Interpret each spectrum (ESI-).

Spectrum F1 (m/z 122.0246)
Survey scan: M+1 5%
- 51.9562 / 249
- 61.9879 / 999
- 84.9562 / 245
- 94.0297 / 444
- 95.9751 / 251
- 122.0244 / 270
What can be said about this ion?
Ion formula C6H4NO2-; adduct and structure open. This scan alone may not settle the call. Much of the strong signal is not assigned to this ion. Elutes at 790 s. Energy setting: 35.

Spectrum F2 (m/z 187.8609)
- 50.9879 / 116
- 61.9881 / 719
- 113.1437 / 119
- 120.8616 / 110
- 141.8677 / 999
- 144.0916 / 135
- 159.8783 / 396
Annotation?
Reads as inorganic or metal-containing ion. This scan alone may not settle the call. (p = 0.78). Elutes at 788 s. Energy setting: 35.

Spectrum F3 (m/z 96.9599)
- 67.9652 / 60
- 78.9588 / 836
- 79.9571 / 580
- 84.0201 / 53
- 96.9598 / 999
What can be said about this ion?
Reads as inorganic or metal-containing ion. This scan alone may not settle the call. (p = 0.78). Elutes at 788 s. Energy setting: 35.

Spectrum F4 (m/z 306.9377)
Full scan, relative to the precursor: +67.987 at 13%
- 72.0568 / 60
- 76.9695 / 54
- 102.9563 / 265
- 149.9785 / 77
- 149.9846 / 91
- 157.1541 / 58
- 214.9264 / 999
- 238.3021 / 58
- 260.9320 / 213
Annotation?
Reads as inorganic or metal-containing ion. (p = 0.80). Elutes at 788 s. Energy setting: 35.

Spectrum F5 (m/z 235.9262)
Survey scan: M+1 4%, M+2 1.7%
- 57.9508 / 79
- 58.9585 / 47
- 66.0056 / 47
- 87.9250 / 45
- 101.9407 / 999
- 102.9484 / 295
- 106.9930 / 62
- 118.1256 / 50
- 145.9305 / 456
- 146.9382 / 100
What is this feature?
Reads as inorganic or metal-containing ion. (p = 0.80). Elutes at 789 s. Energy setting: 35.

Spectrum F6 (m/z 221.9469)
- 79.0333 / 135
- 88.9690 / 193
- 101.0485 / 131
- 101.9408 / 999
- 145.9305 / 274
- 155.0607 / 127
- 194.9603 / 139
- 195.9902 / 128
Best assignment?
Reads as metal adduct ion. (p = 0.60). Elutes at 788 s. Energy setting: 35.

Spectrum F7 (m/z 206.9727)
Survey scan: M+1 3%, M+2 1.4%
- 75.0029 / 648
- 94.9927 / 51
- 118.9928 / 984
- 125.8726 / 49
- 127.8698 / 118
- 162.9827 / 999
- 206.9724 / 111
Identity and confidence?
Reads as inorganic or metal-containing ion. This scan alone may not settle the call. (p = 0.78). Elutes at 789 s. Energy setting: 35.

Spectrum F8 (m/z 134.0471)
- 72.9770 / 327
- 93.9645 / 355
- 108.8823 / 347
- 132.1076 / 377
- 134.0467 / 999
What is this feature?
Best ion formula, uncertain: C5H4N5-. This scan alone may not settle the call. Much of the strong signal is not assigned to this ion. Elutes at 790 s. Energy setting: 35.

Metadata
Organism or sample type: Vibrio cholerae
Mass spectrometer: Thermo Fusion Orbitrap
Study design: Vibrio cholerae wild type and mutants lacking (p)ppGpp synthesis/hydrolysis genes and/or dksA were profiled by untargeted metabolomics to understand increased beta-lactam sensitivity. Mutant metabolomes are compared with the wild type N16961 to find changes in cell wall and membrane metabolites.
Method: rp neg
Material: bacterial cells
Strain: N16961 background
Dataset: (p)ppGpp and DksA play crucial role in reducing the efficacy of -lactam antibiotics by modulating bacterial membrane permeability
